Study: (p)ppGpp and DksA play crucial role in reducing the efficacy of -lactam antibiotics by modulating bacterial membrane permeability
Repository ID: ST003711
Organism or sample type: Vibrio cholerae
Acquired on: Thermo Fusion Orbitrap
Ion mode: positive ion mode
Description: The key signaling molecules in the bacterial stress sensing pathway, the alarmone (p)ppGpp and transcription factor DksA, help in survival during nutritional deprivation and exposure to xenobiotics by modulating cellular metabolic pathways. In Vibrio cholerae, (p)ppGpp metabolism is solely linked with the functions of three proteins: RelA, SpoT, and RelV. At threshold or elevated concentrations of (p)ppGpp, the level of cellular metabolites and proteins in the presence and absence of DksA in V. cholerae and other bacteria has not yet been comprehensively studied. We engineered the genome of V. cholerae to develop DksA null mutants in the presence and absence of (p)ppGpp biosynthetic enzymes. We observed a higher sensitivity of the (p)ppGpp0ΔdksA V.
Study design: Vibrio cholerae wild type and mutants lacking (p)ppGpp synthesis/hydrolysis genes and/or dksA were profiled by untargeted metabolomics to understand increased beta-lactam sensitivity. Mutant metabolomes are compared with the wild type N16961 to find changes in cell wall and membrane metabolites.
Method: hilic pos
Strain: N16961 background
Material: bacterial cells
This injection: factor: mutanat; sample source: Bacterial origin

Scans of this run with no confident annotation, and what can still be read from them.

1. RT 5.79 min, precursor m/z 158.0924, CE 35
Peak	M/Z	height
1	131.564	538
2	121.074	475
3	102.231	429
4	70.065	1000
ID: The ion is C6H12N3O2+. A better scan would help confirm this. The spectrum may be mixed.

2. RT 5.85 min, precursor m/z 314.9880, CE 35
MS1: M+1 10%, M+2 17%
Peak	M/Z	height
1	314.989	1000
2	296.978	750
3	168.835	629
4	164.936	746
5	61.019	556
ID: Reads as inorganic or metal-containing ion. Confidence 0.65.

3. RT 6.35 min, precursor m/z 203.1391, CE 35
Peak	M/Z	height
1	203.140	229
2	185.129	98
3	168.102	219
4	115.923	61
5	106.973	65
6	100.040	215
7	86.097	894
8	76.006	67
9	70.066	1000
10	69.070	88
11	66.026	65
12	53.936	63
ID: Likely formula C9H18N2O3 ([M+H]+, ion C9H19N2O3+). Likely class: Fatty Acyls. Confidence 0.89. The spectrum may be mixed.
Assigned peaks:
  69.070 C5H9+
  70.066 C4H8N+
  86.097 C5H12N+
  100.040 C4H6NO2+
  168.102 C9H14NO2+ (loss of H2O + NH3)
  185.129 C9H17N2O2+ (loss of H2O)
  203.140 precursor
Chance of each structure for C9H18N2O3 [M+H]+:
  4-(5-aminopentylamino)-4-oxobutanoic acid, NCCCCCNC(=O)CCC(=O)O (in silico): 21%
  none of these: 79%

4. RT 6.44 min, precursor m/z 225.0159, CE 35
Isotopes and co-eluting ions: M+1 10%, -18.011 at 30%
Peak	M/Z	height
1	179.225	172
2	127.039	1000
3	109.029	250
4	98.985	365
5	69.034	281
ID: The ion is C6H10O7P+. Confidence 0.95.
Assigned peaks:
  69.034 C4H5O+
  98.985 H4O4P+
  109.029 C6H5O2+
  127.039 C6H7O3+ (loss of H3PO4)
Chance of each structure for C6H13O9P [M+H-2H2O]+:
  Glucose 6-phosphate, O=CC(O)C(O)C(O)C(O)COP(=O)(O)O: 30%
  none of these: 70%

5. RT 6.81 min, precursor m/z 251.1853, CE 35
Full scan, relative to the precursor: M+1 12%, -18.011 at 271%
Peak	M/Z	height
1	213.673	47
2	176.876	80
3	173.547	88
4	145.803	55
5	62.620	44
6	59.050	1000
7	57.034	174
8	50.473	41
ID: Tentatively Tetrapropylene glycol, CC(O)COC(C)COC(C)COC(C)CO (C12H26O5, [M+H]+). Confidence 0.53.
Assigned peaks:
  57.034 C3H5O+
  59.050 C3H7O+
Chance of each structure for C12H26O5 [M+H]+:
  Tetrapropylene glycol, CC(O)COC(C)COC(C)COC(C)CO: 53%
  CC(O)COC(C)COCC(C)OCC(C)O: 6%
  1-[2-[2-(2-hydroxypropoxy)propoxy]propoxy]propan-2-ol, CC(O)COCC(C)OCC(C)OCC(C)O: 5%
  CC(O)COCC(C)OC(C)COCC(C)O: 5%
  3-[3-[3-(3-hydroxypropoxy)propoxy]propoxy]propan-1-ol, OCCCOCCCOCCCOCCCO: 5%
  none of these: 26%

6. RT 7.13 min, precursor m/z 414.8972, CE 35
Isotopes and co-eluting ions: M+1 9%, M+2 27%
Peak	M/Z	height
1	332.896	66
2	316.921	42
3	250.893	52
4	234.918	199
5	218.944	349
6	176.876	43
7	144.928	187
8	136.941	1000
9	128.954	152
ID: Reads as inorganic or metal-containing ion. Confidence 0.80.

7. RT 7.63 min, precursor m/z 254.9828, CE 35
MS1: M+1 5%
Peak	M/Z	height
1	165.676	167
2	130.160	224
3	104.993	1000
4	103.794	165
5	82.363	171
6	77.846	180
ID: Reads as salt cluster ion (C5H7O6Na4+). A better scan would help confirm this. Confidence 0.95.

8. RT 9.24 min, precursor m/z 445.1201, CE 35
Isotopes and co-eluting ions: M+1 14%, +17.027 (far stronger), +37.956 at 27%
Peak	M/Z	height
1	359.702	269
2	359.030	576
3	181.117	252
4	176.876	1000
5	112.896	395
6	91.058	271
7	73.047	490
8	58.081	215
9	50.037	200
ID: Reads as siloxane background ion. A better scan would help confirm this. Confidence 0.93.

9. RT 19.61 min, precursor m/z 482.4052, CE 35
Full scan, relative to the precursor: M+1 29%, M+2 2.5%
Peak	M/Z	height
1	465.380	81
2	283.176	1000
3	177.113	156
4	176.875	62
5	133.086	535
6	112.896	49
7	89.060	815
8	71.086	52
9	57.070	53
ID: Likely formula C25H52O7 ([M+NH4]+, ion C25H56NO7+). Likely class: Organooxygen compounds. Confidence 0.90.
Assigned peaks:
  57.070 C4H9+
  71.086 C5H11+
  283.176 C12H27O7+
  465.380 C25H53O7+ (loss of NH3)
Chance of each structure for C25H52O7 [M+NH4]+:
  CCCCCCCCCCCCCOCCOCCOCCOCCOCCOCCO: 28%
  CCCCCCCCCCCC(C)OCCOCCOCCOCCOCCOCCO (in silico): 6%
  none of these: 66%
